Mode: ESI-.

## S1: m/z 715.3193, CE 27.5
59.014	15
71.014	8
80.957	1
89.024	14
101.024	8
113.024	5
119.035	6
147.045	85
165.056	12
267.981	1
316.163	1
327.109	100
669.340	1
Tentative composition C34H51O16-. (p = 0.73).
Annotated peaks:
59.014 C2H3O2-
71.014 C3H3O2-
89.024 C3H5O3-
101.024 C4H5O3-
113.024 C5H5O3-
119.035 C4H7O4-
147.045 C9H7O2-
165.056 C9H9O3-
327.109 C15H19O8-

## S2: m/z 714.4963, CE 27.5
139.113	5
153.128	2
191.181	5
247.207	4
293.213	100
Candidate ion formulas, none certain: C42H68NO8- (93% of fragment height). The first would be C42H69NO8 as [M-H]-. Under C42H68NO8-: fragments: 293.213 C18H29O3-, 191.181 C14H23-, 139.113 C9H15O-. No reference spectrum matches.

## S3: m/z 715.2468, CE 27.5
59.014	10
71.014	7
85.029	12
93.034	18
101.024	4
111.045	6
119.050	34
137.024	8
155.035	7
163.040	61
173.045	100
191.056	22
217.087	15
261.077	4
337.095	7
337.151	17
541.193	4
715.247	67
Tentative composition C32H43O18-. (p = 0.82).
Annotated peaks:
59.014 C2H3O2-
71.014 C3H3O2-
85.029 C4H5O2-
93.034 C6H5O-
101.024 C4H5O3-
111.045 C6H7O2-
119.050 C8H7O-
137.024 C7H5O3-
155.035 C7H7O4-
163.040 C9H7O3-
173.045 C7H9O5-
191.056 C7H11O6-
217.087 C13H13O3-
261.077 C14H13O5-
337.151 C14H25O9-
715.247 C32H43O18- (precursor)

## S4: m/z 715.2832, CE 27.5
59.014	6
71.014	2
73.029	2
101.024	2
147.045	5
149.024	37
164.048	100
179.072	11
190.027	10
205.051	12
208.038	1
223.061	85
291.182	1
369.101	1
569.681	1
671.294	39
Mass differences fit CO2 to 671.294. Candidate ion formulas, none certain: C33H47O17- (96% of fragment height). The first would be C33H48O17 as [M-H]-. Under C33H47O17-: fragment formulas: 671.294 C32H47O15-, 223.061 C11H11O5-, 205.051 C11H9O4-, 179.072 C10H11O3-, 149.024 C8H5O3-, 147.045 C9H7O2-, 59.014 C2H3O2-. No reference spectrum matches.

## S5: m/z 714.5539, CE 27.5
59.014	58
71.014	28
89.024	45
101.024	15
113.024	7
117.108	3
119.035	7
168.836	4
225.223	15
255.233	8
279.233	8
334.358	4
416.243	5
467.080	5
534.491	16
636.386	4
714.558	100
Mass differences fit C6H12O6 to 534.491. Candidate ion formulas, none certain: C40H76NO9- (81% of fragment height). Under C40H76NO9-: fragment formulas: 534.491 C34H64NO3-, 279.233 C18H31O2-, 255.233 C16H31O2-, 225.223 C15H29O-, 119.035 C4H7O4-, 113.024 C5H5O3-, 101.024 C4H5O3-, 89.024 C3H5O3-, 71.014 C3H3O2-, 59.014 C2H3O2-. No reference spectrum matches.

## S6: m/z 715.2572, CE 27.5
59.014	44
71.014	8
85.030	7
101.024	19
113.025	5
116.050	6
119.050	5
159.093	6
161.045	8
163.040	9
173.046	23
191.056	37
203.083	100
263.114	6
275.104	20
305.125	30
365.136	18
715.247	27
Fragments with one fitting formula: 159.093 C10H11N2-, 116.050 C8H6N-, 113.025 C5H5O3-, 101.024 C4H5O3-, 85.030 C4H5O2-, 71.014 C3H3O2-, 59.014 C2H3O2-. Candidate ion formulas, none certain: C31H43N2O17- (100% of fragment height). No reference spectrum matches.

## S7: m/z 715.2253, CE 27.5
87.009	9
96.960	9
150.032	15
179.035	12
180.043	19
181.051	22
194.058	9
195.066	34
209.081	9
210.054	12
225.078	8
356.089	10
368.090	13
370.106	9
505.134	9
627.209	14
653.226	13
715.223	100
Candidate ion formulas, none certain: C36H43O11S2- (100% of fragment height). The first would be C36H44O11S2 as [M-H]-. Under C36H43O11S2-: fragment formulas: 653.226 C35H41O8S2-, 505.134 C28H25O7S-, 225.078 C12H17S2-, 209.081 C11H13O4-, 195.066 C10H11O4-, 181.051 C9H9O4-, 179.035 C9H7O4-, 96.960 HO4S-, 87.009 C3H3O3-. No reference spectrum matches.

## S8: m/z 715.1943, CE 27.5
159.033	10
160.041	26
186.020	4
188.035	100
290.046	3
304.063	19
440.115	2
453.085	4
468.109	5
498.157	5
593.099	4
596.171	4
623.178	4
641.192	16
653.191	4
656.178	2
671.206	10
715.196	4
Mass differences fit CO2 to 671.206. Candidate ion formulas, none certain: C40H31N2O11- (94% of fragment height). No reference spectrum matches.

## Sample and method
Species named by the depositors: Coptis chinensis
MS platform: Q Exactive
Title: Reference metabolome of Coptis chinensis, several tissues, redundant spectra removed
